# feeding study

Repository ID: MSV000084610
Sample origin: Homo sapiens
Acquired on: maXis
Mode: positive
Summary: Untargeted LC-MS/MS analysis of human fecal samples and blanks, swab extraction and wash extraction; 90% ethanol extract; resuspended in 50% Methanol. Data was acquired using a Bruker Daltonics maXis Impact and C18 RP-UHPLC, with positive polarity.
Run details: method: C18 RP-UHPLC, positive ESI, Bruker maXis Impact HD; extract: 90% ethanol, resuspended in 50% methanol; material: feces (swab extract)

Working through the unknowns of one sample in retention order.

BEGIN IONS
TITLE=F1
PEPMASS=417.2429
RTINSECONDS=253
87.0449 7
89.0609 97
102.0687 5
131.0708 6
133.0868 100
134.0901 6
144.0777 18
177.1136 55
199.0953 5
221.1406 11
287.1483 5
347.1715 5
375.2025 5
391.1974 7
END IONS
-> Likely magnesium adduct ion: MgC13H37N4O9+.

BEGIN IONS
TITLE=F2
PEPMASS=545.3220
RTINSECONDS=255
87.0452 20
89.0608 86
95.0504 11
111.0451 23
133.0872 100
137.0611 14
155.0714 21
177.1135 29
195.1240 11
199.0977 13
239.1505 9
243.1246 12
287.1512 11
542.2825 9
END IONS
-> Low-mass fragments fit 111.0451 C6H7O2+, 95.0504 C6H7O+, 89.0608 C4H9O2+, 87.0452 C4H7O2+. Possible markers: 89.0608 (polyethylene glycol unit).

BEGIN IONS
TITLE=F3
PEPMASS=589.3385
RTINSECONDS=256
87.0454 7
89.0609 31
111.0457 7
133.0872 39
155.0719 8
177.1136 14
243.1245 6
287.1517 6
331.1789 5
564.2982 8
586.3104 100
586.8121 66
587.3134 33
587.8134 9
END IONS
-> Low-mass fragments fit 89.0609 C4H9O2+, 87.0454 C4H7O2+. Possible markers: 89.0609 (polyethylene glycol unit).

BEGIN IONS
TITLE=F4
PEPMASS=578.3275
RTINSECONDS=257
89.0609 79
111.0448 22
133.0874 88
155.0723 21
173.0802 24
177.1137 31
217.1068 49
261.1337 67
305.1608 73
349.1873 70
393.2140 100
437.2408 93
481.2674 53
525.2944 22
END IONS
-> Low-mass fragments fit 89.0609 C4H9O2+. Possible markers: 89.0609 (polyethylene glycol unit).

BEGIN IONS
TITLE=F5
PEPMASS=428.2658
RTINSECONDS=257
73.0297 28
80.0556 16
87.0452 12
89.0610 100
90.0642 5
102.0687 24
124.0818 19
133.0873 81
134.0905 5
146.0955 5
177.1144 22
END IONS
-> Low-mass fragments fit 89.0610 C4H9O2+, 87.0452 C4H7O2+, 73.0297 C3H5O2+. Possible markers: 89.0610 (polyethylene glycol unit).

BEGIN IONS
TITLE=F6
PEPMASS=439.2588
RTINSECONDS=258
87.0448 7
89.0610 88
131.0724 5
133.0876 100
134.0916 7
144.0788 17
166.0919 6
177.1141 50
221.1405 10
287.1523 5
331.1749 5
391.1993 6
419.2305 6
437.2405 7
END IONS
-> Low-mass fragments fit 89.0610 C4H9O2+, 87.0448 C4H7O2+. Possible markers: 89.0610 (polyethylene glycol unit).

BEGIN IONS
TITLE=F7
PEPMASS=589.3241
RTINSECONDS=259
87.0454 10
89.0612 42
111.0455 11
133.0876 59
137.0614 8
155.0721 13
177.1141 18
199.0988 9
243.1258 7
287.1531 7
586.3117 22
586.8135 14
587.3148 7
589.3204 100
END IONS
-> Ion formula probably C29H49O12+. This spectrum alone may not be enough to confirm it.

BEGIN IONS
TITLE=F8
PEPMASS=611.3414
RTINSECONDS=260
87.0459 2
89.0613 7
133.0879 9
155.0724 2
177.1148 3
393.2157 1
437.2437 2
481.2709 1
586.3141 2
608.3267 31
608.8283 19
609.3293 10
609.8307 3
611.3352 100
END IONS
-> Composition C33H47N4O7+; not identified further. A better scan would help confirm this.
